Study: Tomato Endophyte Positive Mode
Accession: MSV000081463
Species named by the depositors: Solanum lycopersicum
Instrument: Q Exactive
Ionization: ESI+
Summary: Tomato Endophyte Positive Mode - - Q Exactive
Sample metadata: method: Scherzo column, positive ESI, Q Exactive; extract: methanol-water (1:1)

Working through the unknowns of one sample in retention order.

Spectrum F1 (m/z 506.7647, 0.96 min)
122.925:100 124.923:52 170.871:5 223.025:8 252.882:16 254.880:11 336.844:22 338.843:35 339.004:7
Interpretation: Likely inorganic or metal-containing ion. (p = 0.65)

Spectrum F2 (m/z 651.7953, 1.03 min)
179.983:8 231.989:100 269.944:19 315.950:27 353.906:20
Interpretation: Likely inorganic or metal-containing ion. (p = 0.80)

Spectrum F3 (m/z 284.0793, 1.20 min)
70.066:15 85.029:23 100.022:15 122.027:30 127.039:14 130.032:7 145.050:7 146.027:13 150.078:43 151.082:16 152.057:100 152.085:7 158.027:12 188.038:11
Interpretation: Mass differences fit C6H10O5 to 122.027. Low-mass fragments fit 127.039 C6H7O3+, 85.029 C4H5O2+, 70.066 C4H8N+. No formula scored well. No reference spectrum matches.

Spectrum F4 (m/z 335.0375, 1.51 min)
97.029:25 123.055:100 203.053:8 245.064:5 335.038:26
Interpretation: Low-mass fragments fit 123.055 C6H7N2O+, 97.029 C5H5O2+. No formula scored well. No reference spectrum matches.

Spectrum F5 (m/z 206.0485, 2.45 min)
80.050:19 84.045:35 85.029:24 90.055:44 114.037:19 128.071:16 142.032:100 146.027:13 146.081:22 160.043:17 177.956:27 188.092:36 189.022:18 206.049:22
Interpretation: C7H12NO4S+; most likely C7H11NO4S as [M+H]+. No structure assigned. Likely class: Carboxylic acids and derivatives. (p = 0.86).
Chance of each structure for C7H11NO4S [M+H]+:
  4-[[(1R)-1-carboxy-2-sulfanylethyl]amino]but-2-enoic acid, O=C(O)C=CCNC(CS)C(=O)O: 15%
  O=C(O)CCC1NC(C(=O)O)CS1 (in silico): 5%
  other: 80%
Fragment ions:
  206.049 = C7H12NO4S+ precursor
  189.022 = C7H9O4S+ loss of NH3
  160.043 = C6H10NO2S+ loss of CH2O2
  146.081 = C6H12NO3+ loss of COS
  146.027 = C5H8NO2S+ loss of C2H4O2
  142.032 = C6H8NOS+ loss of CH2O2 + H2O
  128.071 = C6H10NO2+ loss of CH2O2S
  114.037 = C5H8NS+ loss of C2H4O4
  90.055 = C3H8NO2+
  85.029 = C4H5O2+
  84.045 = C4H6NO+
  80.050 = C5H6N+

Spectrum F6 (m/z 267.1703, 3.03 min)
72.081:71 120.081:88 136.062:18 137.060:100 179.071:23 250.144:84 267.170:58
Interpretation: Tentatively COc1cc(CCC(=O)NCCCCN)ccc1O or a related isomer (C14H22N2O3, [M+H]+). Likely class: Phenols. (p = 0.52).
Chance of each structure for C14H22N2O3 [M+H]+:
  COc1cc(CCC(=O)NCCCCN)ccc1O: 44%
  other: 56%
Fragment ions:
  267.170 = C14H23N2O3+ precursor
  250.144 = C14H20NO3+ loss of NH3
  179.071 = C10H11O3+ loss of C4H12N2
  137.060 = C8H9O2+
  120.081 = C8H10N+
  72.081 = C4H10N+

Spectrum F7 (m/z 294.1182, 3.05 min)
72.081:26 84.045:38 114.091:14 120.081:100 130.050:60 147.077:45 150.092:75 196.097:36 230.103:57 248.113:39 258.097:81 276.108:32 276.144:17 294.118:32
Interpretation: C11H20NO8+; most likely C11H19NO8 as [M+H]+. No structure assigned. (p = 0.89).
Chance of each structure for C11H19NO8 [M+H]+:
  CC(C)C(NC(=O)C1OC(O)C(O)C(O)C1O)C(=O)O (in silico): 12%
  CC(C)C(NC(=O)C(O)C(O)C(O)C(O)C=O)C(=O)O (in silico): 4%
  other: 84%
Fragment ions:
  294.118 = C11H20NO8+ precursor
  276.108 = C11H18NO7+ loss of H2O
  258.097 = C11H16NO6+ loss of 2 H2O
  248.113 = C10H18NO6+ loss of CH2O2
  230.103 = C10H16NO5+ loss of CH2O2 + H2O
  196.097 = C10H14NO3+ loss of CH6O5
  150.092 = C9H12NO+
  130.050 = C5H8NO3+
  120.081 = C8H10N+
  114.091 = C6H12NO+
  84.045 = C4H6NO+
  72.081 = C4H10N+

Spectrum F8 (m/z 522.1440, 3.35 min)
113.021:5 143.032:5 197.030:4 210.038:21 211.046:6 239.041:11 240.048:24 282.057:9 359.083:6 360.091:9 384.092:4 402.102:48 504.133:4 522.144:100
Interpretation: Mass differences fit C6H10O5 to 360.091. Ranked ion formulas (unconfirmed): C18H29NNaO15+ (score 0.30, explains 100%). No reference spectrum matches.

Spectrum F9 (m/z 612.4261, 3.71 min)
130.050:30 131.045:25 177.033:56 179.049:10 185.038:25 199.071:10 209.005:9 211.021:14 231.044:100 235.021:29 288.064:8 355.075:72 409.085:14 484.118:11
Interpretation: Low-mass fragments fit 130.050 C5H8NO3+. No formula scored well. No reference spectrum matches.

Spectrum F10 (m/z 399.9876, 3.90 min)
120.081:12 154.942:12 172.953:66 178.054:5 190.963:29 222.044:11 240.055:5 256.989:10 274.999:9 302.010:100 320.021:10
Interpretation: Mass differences fit HPO3 to 320.021, H3PO4 to 302.010. Low-mass fragments fit 120.081 C8H10N+. No formula scored well. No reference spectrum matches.

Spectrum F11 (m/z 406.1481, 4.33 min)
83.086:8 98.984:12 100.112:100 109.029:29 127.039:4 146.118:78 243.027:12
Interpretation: Low-mass fragments fit 146.118 C7H16NO2+, 109.029 C6H5O2+, 100.112 C6H14N+, 83.086 C6H11+. Ranked ion formulas (unconfirmed): C18H25NNaO8+ (score 0.30, explains 94%). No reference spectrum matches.

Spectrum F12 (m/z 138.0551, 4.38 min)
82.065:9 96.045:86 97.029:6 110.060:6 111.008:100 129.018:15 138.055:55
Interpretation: Ion formula C7H8NO2+; adduct and structure open. Possibly formed in the source.

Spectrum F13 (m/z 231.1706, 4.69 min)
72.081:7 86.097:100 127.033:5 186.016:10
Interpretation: Tentatively H-Ile-Val-OH, CCC(C)C(N)C(=O)NC(C(=O)O)C(C)C or a related isomer (C11H22N2O3, [M+H]+). Likely class: Carboxylic acids and derivatives. (p = 0.57).
Chance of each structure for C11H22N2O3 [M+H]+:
  H-Ile-Val-OH, CCC(C)C(N)C(=O)NC(C(=O)O)C(C)C: 26%
  Leucylvaline, CC(C)CC(N)C(=O)NC(C(=O)O)C(C)C: 6%
  other: 68%
Fragment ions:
  86.097 = C5H12N+
  72.081 = C4H10N+

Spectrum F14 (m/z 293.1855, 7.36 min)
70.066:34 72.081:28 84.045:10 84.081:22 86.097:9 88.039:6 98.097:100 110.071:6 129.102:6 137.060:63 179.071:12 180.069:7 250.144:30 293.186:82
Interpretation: C16H25N2O3+; most likely C16H24N2O3 as [M+H]+. No structure assigned. (p = 0.82).
Fragment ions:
  293.186 = C16H25N2O3+ precursor
  250.144 = C14H20NO3+ loss of C2H5N
  179.071 = C10H11O3+
  137.060 = C8H9O2+
  129.102 = C6H13N2O+
  98.097 = C6H12N+
  88.039 = C3H6NO2+
  86.097 = C5H12N+
  84.081 = C5H10N+
  84.045 = C4H6NO+
  72.081 = C4H10N+
  70.066 = C4H8N+

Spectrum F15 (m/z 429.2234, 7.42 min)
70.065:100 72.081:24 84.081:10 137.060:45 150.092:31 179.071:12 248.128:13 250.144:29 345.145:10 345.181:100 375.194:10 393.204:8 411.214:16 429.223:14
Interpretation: C20H33N2O8+; most likely C20H32N2O8 as [M+H]+. No structure assigned. Likely class: Phenols. (p = 0.90).
Chance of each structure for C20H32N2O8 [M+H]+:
  COc1cc(CCC(=O)NCCCCNCC(=O)C(O)C(O)C(O)CO)ccc1O (in silico): 22%
  other: 78%
Fragment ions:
  429.223 = C20H33N2O8+ precursor
  411.214 = C20H31N2O7+ loss of H2O
  393.204 = C20H29N2O6+ loss of 2 H2O
  375.194 = C20H27N2O5+ loss of 3 H2O
  345.181 = C19H25N2O4+ loss of CH8O4
  345.145 = C18H21N2O5+ loss of C2H12O3
  250.144 = C14H20NO3+
  248.128 = C14H18NO3+
  179.071 = C10H11O3+
  150.092 = C9H12NO+
  137.060 = C8H9O2+
  84.081 = C5H10N+
  72.081 = C4H10N+
  70.065 = C4H8N+

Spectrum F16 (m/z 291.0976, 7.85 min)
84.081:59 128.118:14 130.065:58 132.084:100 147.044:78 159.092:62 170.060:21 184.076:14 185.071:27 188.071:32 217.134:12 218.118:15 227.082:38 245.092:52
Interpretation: Ion formula C14H15N2O5+; adduct and structure open. (p = 1.00).
Fragment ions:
  245.092 = C13H13N2O3+ loss of CH2O2
  227.082 = C13H11N2O2+ loss of CH2O2 + H2O
  188.071 = C11H10NO2+
  185.071 = C11H9N2O+
  184.076 = C12H10NO+
  170.060 = C11H8NO+
  159.092 = C10H11N2+
  147.044 = C9H7O2+
  130.065 = C9H8N+
  84.081 = C5H10N+

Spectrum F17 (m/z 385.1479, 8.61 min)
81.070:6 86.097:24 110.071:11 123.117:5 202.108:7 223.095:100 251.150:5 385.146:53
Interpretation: Mass differences fit C6H10O5 to 223.095. Low-mass fragments fit 123.117 C9H15+, 110.071 C5H8N3+, 86.097 C5H12N+, 81.070 C6H9+. Ranked ion formulas (unconfirmed): C14H21N6O7+ (score 0.13, explains 100%). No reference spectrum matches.

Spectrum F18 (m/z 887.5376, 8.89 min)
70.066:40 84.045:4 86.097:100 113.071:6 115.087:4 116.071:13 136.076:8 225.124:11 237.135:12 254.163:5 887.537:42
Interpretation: Ion formula probably C43H71N10O10+. (p = 0.69).
Fragment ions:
  887.537 = C43H71N10O10+ precursor
  237.135 = C11H17N4O2+
  225.124 = C11H17N2O3+
  136.076 = C8H10NO+
  116.071 = C5H10NO2+
  115.087 = C5H11N2O+
  113.071 = C5H9N2O+
  86.097 = C5H12N+
  84.045 = C4H6NO+
  70.066 = C4H8N+

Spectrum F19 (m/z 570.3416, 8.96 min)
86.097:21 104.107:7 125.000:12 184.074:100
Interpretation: Tentatively the lipid LPC 18:1;O3 (C26H52NO10P, [M+H]+). (p = 0.93).
Fragment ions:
  184.074 = C5H15NO4P+
  125.000 = C2H6O4P+
  104.107 = C5H14NO+
  86.097 = C5H12N+

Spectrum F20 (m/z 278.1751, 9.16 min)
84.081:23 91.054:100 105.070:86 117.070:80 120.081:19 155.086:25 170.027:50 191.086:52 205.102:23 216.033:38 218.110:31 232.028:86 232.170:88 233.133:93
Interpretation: C16H24NO3+; most likely C16H23NO3 as [M+H]+. No structure assigned.

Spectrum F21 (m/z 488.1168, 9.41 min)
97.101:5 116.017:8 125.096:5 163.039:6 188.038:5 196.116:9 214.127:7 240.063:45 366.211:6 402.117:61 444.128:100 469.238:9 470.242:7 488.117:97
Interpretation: Ion formula probably C21H23NNaO11+. (p = 0.55).
Fragment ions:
  488.117 = C21H23NNaO11+ precursor
  444.128 = C20H23NNaO9+ loss of CO2
  402.117 = C18H21NNaO8+ loss of C3H2O3
  240.063 = C12H11NNaO3+
  163.039 = C9H7O3+
  125.096 = C8H13O+
  97.101 = C7H13+

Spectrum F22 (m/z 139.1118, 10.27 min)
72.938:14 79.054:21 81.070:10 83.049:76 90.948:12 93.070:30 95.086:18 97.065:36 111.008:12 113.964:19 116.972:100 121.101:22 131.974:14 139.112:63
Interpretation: Ion formula C9H15O+; adduct and structure open. (p = 1.00).
Fragment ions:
  139.112 = C9H15O+ precursor
  121.101 = C9H13+ loss of H2O
  97.065 = C6H9O+ loss of C3H6
  95.086 = C7H11+ loss of C2H4O
  93.070 = C7H9+ loss of C2H6O
  83.049 = C5H7O+ loss of C4H8
  81.070 = C6H9+ loss of C3H6O
  79.054 = C6H7+ loss of C3H8O

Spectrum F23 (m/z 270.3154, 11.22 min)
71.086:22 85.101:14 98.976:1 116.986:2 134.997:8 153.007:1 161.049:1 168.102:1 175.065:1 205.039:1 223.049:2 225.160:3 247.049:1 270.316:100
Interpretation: Ion formula C18H40N+; adduct and structure open. Likely class: Organonitrogen compounds. This scan alone may not settle the call. (p = 0.98).
Fragment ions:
  270.316 = C18H40N+ precursor
  85.101 = C6H13+
  71.086 = C5H11+

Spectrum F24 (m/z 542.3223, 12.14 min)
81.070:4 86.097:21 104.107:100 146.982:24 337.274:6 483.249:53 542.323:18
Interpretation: C26H50NNaO7P+; most likely C26H50NO7P as [M+Na]+. No structure assigned. (p = 0.94).
Fragment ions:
  542.323 = C26H50NNaO7P+ precursor
  483.249 = C23H41NaO7P+ loss of C3H9N
  337.274 = C21H37O3+
  146.982 = C2H5NaO4P+
  104.107 = C5H14NO+
  86.097 = C5H12N+
  81.070 = C6H9+

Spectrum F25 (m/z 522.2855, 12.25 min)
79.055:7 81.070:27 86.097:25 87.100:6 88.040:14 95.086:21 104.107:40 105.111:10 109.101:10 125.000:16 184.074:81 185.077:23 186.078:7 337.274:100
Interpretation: Probably LPS 18:2, C24H44NO9P, as [M+H]+. (p = 0.83).
Fragment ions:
  337.274 = C21H37O3+
  184.074 = C5H15NO4P+
  125.000 = C2H6O4P+
  109.101 = C8H13+
  104.107 = C5H14NO+
  95.086 = C7H11+
  88.040 = C3H6NO2+
  86.097 = C5H12N+
  81.070 = C6H9+
  79.055 = C6H7+

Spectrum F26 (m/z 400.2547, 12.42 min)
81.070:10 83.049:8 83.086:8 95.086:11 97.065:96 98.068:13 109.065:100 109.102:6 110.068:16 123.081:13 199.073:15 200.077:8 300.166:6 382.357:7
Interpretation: Tentatively Tri(butoxyethyl)phosphate, CCCCOCCOP(=O)(OCCOCCCC)OCCOCCCC (C18H39O7P, [M+H]+). What was isolated is the M+1 isotope of that ion. (p = 0.67)

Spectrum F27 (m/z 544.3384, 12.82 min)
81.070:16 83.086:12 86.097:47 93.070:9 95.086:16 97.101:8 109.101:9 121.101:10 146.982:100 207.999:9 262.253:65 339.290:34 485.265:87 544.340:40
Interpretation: Probably LPC 18:1, C26H52NO7P, as [M+Na]+. (p = 0.86).
Fragment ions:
  544.340 = C26H52NNaO7P+ precursor
  485.265 = C23H43NaO7P+ loss of C3H9N
  339.290 = C21H39O3+
  262.253 = C18H32N+
  207.999 = C3H8NNaO6P+
  146.982 = C2H5NaO4P+
  121.101 = C9H13+
  109.101 = C8H13+
  97.101 = C7H13+
  95.086 = C7H11+
  93.070 = C7H9+
  86.097 = C5H12N+
  83.086 = C6H11+
  81.070 = C6H9+

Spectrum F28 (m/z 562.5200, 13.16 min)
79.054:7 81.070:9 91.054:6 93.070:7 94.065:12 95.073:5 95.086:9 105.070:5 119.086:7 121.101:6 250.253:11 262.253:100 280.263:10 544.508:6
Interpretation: Tentatively the lipid Cer 36:3;O2 (C36H67NO3, [M+H]+). (p = 0.54).
Fragment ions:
  544.508 = C36H66NO2+ loss of H2O
  280.263 = C18H34NO+
  262.253 = C18H32N+
  250.253 = C17H32N+
  121.101 = C9H13+
  119.086 = C9H11+
  105.070 = C8H9+
  95.086 = C7H11+
  94.065 = C6H8N+
  93.070 = C7H9+
  91.054 = C7H7+
  81.070 = C6H9+
  79.054 = C6H7+

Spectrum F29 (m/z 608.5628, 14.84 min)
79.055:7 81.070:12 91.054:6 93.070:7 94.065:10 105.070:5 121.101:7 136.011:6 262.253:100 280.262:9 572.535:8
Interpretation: Tentatively the lipid Cer 38:2;O3 (C38H73NO4, [M+H]+). (p = 0.87).
Fragment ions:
  262.253 = C18H32N+
  121.101 = C9H13+
  105.070 = C8H9+
  94.065 = C6H8N+
  93.070 = C7H9+
  91.054 = C7H7+
  81.070 = C6H9+
  79.055 = C6H7+
